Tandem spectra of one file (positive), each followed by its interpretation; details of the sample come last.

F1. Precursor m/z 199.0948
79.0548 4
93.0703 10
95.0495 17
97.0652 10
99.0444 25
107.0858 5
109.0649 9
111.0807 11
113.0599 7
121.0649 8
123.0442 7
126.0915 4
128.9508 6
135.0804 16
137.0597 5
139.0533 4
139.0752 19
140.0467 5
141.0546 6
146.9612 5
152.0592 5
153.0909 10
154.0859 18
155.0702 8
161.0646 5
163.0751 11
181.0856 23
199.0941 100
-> Neutral losses: H2O to 181.0856. Small ions: 155.0702 C8H11O3+, 141.0546 C7H9O3+, 135.0804 C9H11O+, 126.0915 C7H12NO+, 123.0442 C7H7O2+, 121.0649 C8H9O+, 113.0599 C6H9O2+, 111.0807 C7H11O+, 109.0649 C7H9O+, 107.0858 C8H11+, 99.0444 C5H7O2+. RT = 0.7 min

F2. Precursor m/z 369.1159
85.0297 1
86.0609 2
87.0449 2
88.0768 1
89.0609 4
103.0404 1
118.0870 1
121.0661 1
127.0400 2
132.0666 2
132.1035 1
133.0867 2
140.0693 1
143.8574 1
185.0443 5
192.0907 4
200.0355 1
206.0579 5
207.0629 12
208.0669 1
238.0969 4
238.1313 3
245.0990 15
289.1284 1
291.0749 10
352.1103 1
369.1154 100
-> Ion C15H22NaO9+, likely [M+Na]+ of C15H22O9; structure open. Estimated probability 0.81. RT = 0.8 min.
Peak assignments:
- 369.1154 C15H22NaO9+ precursor
- 289.1284 C13H21O7+ (C2HNaO2 lost)
- 245.0990 C9H18NaO6+
- 207.0629 C9H12NaO4+
- 185.0443 C8H9O5+
- 87.0449 C4H7O2+

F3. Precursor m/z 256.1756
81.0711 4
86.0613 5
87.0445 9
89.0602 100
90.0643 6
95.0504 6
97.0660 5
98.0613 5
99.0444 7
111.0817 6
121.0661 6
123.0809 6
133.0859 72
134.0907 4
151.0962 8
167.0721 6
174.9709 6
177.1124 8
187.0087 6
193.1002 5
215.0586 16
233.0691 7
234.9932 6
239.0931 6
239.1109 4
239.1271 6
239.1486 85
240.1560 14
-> Tentatively pentaethylene glycol, OCCOCCOCCOCCOCCO (C10H22O6, [M+NH4]+). Estimated probability 0.61. RT = 0.7 min.
Peak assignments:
- 239.1486 C10H23O6+ (NH3 lost)
- 151.0962 C6H15O4+
- 123.0809 C8H11O+
- 99.0444 C5H7O2+
- 89.0602 C4H9O2+
- 87.0445 C4H7O2+
Ranked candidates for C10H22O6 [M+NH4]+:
- pentaethylene glycol, OCCOCCOCCOCCOCCO 0.61
- none of these 0.39

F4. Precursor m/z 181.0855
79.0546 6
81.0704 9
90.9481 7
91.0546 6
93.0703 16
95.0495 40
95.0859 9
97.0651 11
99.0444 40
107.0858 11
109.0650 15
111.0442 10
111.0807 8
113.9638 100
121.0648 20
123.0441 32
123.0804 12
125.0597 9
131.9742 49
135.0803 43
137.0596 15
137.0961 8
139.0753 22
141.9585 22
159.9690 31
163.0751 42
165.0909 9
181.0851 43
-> Best ion formula, uncertain: C10H13O3+. Estimated probability 0.67. RT = 0.8 min.
Peak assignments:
- 181.0851 C10H13O3+ precursor
- 163.0751 C10H11O2+ (H2O lost)
- 139.0753 C8H11O2+ (C2H2O lost)
- 137.0961 C9H13O+ (CO2 lost)
- 137.0596 C8H9O2+ (C2H4O lost)
- 135.0803 C9H11O+ (CH2O2 lost)
- 125.0597 C7H9O2+ (C3H4O lost)
- 123.0804 C8H11O+ (C2H2O2 lost)
- 123.0441 C7H7O2+ (C3H6O lost)
- 121.0648 C8H9O+ (C2H4O2 lost)
- 111.0807 C7H11O+ (C3H2O2 lost)
- 111.0442 C6H7O2+ (C4H6O lost)
- 109.0650 C7H9O+ (C3H4O2 lost)
- 107.0858 C8H11+ (C2H2O3 lost)
- 99.0444 C5H7O2+ (C5H6O lost)
- 97.0651 C6H9O+ (C4H4O2 lost)
- 95.0859 C7H11+ (C3H2O3 lost)
- 95.0495 C6H7O+ (C4H6O2 lost)
- 93.0703 C7H9+ (C3H4O3 lost)
- 91.0546 C7H7+ (C3H6O3 lost)
- 81.0704 C6H9+
- 79.0546 C6H7+

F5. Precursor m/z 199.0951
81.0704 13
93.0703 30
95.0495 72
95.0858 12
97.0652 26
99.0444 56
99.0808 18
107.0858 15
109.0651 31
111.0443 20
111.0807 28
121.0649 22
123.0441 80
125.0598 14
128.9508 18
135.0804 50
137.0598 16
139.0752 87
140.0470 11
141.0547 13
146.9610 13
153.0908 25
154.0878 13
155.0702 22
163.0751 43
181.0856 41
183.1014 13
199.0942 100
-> Neutral losses: H2O to 181.0856, 2 H2O to 163.0751, C2H4O2 to 139.0752, CH2O2 + H2O to 135.0804. Small ions: 155.0702 C8H11O3+, 141.0547 C7H9O3+, 135.0804 C9H11O+, 125.0598 C7H9O2+, 123.0441 C7H7O2+, 121.0649 C8H9O+, 111.0807 C7H11O+, 111.0443 C6H7O2+, 109.0651 C7H9O+, 107.0858 C8H11+, 99.0808 C6H11O+, 99.0444 C5H7O2+, 97.0652 C6H9O+, 95.0858 C7H11+, 95.0495 C6H7O+, 93.0703 C7H9+, 81.0704 C6H9+. RT = 0.8 min

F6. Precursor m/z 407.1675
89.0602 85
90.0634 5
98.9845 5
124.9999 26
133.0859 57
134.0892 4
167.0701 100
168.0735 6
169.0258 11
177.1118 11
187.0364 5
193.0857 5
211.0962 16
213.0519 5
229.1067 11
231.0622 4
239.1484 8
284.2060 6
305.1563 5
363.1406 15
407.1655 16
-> Ion C14H32O11P+, likely [M+H]+ of C14H31O11P; structure open. Estimated probability 0.70. RT = 0.8 min.
Peak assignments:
- 407.1655 C14H32O11P+ precursor
- 363.1406 C12H28O10P+ (C2H4O lost)
- 239.1484 C10H23O6+
- 231.0622 C6H16O7P+
- 229.1067 C11H17O5+
- 213.0519 C6H14O6P+
- 211.0962 C11H15O4+
- 193.0857 C11H13O3+
- 187.0364 C4H12O6P+
- 169.0258 C4H10O5P+
- 167.0701 C9H11O3+
- 124.9999 C2H6O4P+
- 98.9845 H4O4P+
- 89.0602 C4H9O2+
Ranked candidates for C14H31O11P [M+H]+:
- O=P(O)(O)OCCOCCOCCOCCOCCOCCOCCO (in silico) 0.20
- none of these 0.80

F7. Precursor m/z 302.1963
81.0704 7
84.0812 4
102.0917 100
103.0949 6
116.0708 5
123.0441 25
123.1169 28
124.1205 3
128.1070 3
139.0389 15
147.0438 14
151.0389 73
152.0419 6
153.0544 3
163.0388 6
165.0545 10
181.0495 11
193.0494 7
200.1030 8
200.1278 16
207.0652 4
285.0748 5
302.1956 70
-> Tentatively CC1(C)CC(OC(=O)CCC(=O)O)CC(C)(C)N1CCO (C15H27NO5, [M+H]+). Estimated probability 0.69. RT = 0.7 min.
Peak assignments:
- 302.1956 C15H28NO5+ precursor
- 200.1278 C10H18NO3+
- 165.0545 C9H9O3+
- 163.0388 C9H7O3+
- 151.0389 C8H7O3+
- 147.0438 C9H7O2+
- 139.0389 C7H7O3+
- 123.1169 C9H15+
- 123.0441 C7H7O2+
- 116.0708 C5H10NO2+
- 102.0917 C5H12NO+
- 81.0704 C6H9+
Ranked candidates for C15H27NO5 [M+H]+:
- CC1(C)CC(OC(=O)CCC(=O)O)CC(C)(C)N1CCO 0.69
- none of these 0.31

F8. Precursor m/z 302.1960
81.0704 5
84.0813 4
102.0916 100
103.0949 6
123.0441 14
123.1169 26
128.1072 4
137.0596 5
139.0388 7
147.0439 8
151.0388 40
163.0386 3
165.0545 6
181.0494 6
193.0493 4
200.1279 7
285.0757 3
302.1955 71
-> [M+H]+ of C15H27NO5, probably CC1(C)CC(OC(=O)CCC(=O)O)CC(C)(C)N1CCO. Estimated probability 0.71. RT = 0.8 min.
Peak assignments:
- 302.1955 C15H28NO5+ precursor
- 200.1279 C10H18NO3+
- 165.0545 C9H9O3+
- 151.0388 C8H7O3+
- 147.0439 C9H7O2+
- 139.0388 C7H7O3+
- 137.0596 C8H9O2+
- 123.1169 C9H15+
- 123.0441 C7H7O2+
- 102.0916 C5H12NO+
- 81.0704 C6H9+
Ranked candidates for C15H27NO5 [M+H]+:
- CC1(C)CC(OC(=O)CCC(=O)O)CC(C)(C)N1CCO 0.71
- none of these 0.29

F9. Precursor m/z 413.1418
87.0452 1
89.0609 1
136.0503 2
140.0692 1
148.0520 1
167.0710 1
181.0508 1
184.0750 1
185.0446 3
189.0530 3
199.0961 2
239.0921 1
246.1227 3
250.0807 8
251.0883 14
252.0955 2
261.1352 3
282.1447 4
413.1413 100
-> [M+Na]+ of C17H26O10; a weak lead is COc1cc(CC(O)CO)cc(OC)c1OC1OC(CO)C(O)C(O)C1O or something close to it. Estimated probability 0.67. RT = 0.8 min.
Peak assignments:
- 413.1413 C17H26NaO10+ precursor
- 251.0883 C11H16NaO5+
- 250.0807 C11H15NaO5+•
- 246.1227 C13H19NaO3+•
- 239.0921 C12H15O5+
- 199.0961 C10H15O4+
- 189.0530 C9H10NaO3+
- 185.0446 C8H9O5+
- 167.0710 C9H11O3+
Ranked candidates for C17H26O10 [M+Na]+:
- COc1cc(CC(O)CO)cc(OC)c1OC1OC(CO)C(O)C(O)C1O 0.67
- none of these 0.33

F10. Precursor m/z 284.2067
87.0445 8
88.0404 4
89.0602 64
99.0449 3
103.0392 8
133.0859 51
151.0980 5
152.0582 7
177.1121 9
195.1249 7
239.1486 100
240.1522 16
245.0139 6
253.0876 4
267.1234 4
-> Tentatively 3,6,9,12,15-Pentaoxaheptadecan-1-ol, CCOCCOCCOCCOCCOCCO (C12H26O6, [M+NH4]+). Estimated probability 0.52. RT = 0.8 min.
Peak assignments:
- 239.1486 C10H23O6+ (C2H7N lost)
- 103.0392 C4H7O3+
- 89.0602 C4H9O2+
- 87.0445 C4H7O2+
Ranked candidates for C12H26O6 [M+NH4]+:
- 3,6,9,12,15-Pentaoxaheptadecan-1-ol, CCOCCOCCOCCOCCOCCO 0.52
- none of these 0.48

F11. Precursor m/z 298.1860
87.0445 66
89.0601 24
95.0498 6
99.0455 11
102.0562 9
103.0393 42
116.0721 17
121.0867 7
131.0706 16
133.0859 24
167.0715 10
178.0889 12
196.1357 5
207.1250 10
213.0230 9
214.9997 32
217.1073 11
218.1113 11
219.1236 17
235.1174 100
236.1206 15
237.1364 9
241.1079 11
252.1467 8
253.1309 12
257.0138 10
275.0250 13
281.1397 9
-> Best ion formula, uncertain: C12H28NO7+. Estimated probability 0.59. RT = 0.8 min.
Peak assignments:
- 235.1174 C10H19O6+ (C2H9NO lost)
- 219.1236 C10H19O5+ (C2H9NO2 lost)
- 217.1073 C10H17O5+ (C2H11NO2 lost)
- 207.1250 C12H17NO2+•
- 131.0706 C6H11O3+
- 121.0867 C5H13O3+
- 103.0393 C4H7O3+
- 95.0498 C6H7O+
- 89.0601 C4H9O2+
- 87.0445 C4H7O2+

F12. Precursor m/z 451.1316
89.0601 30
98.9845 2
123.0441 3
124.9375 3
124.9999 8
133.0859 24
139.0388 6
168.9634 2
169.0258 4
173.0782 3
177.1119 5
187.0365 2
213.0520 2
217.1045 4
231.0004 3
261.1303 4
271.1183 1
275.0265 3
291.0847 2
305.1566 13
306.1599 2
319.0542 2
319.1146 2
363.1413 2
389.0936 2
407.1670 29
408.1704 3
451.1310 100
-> Small ions: 139.0388 C7H7O3+, 123.0441 C7H7O2+, 89.0601 C4H9O2+. RT = 0.7 min

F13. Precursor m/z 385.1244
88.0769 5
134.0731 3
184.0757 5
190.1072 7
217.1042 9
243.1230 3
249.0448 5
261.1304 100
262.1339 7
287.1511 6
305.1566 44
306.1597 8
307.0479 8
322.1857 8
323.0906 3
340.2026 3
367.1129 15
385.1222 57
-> Tentatively hexaethylene glycol monophosphate, O=P(O)(O)OCCOCCOCCOCCOCCOCCO (C12H27O10P, [M+Na]+). This scan alone may not settle the call. Estimated probability 0.51. RT = 0.8 min.
Peak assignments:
- 385.1222 C12H27NaO10P+ precursor
- 367.1129 C12H25NaO9P+ (H2O lost)
- 305.1566 C12H26NaO7+ (HPO3 lost)
- 261.1304 C10H22NaO6+
- 217.1042 C8H18NaO5+
Ranked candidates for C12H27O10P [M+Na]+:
- hexaethylene glycol monophosphate, O=P(O)(O)OCCOCCOCCOCCOCCOCCO 0.51
- none of these 0.49

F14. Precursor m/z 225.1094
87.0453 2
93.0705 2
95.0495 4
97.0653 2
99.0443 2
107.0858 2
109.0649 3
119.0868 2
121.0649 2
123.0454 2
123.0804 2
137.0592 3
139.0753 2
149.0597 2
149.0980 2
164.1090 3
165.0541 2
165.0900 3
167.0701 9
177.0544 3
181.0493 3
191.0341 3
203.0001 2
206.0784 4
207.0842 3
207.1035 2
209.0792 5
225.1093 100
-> Ion C10H18NaO4+, likely [M+Na]+ of C10H18O4; structure open. RT = 0.8 min

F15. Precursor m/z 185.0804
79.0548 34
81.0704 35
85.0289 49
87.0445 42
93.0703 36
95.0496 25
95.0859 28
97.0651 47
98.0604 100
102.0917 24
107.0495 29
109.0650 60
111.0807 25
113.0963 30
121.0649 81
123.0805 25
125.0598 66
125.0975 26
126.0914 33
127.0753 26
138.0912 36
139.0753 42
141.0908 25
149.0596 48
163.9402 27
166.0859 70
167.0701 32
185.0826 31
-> Composition C9H13O4+; not identified further. Estimated probability 0.98. RT = 0.8 min.
Peak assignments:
- 185.0826 C9H13O4+ precursor
- 167.0701 C9H11O3+ (H2O lost)
- 149.0596 C9H9O2+ (2 H2O lost)
- 141.0908 C8H13O2+ (CO2 lost)
- 139.0753 C8H11O2+ (CH2O2 lost)
- 127.0753 C7H11O2+ (C2H2O2 lost)
- 125.0598 C7H9O2+ (C2H4O2 lost)
- 123.0805 C8H11O+ (CH2O3 lost)
- 121.0649 C8H9O+ (CH2O2 + H2O lost)
- 113.0963 C7H13O+ (C2O3 lost)
- 111.0807 C7H11O+ (C2H2O3 lost)
- 109.0650 C7H9O+ (C2H4O3 lost)
- 107.0495 C7H7O+ (C2H6O3 lost)
- 97.0651 C6H9O+ (C3H4O3 lost)
- 95.0859 C7H11+ (C2H2O4 lost)
- 95.0496 C6H7O+ (C3H6O3 lost)
- 93.0703 C7H9+ (C2H4O4 lost)
- 87.0445 C4H7O2+ (C5H6O2 lost)
- 85.0289 C4H5O2+
- 81.0704 C6H9+
- 79.0548 C6H7+

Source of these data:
Source given for the study: drinking fountain
MS platform: Q Exactive
Preparation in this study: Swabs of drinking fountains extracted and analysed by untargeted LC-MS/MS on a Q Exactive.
Setting: public drinking fountain
Material: drinking fountain swab
Project: Wide MS Course Human Habitat Group 5
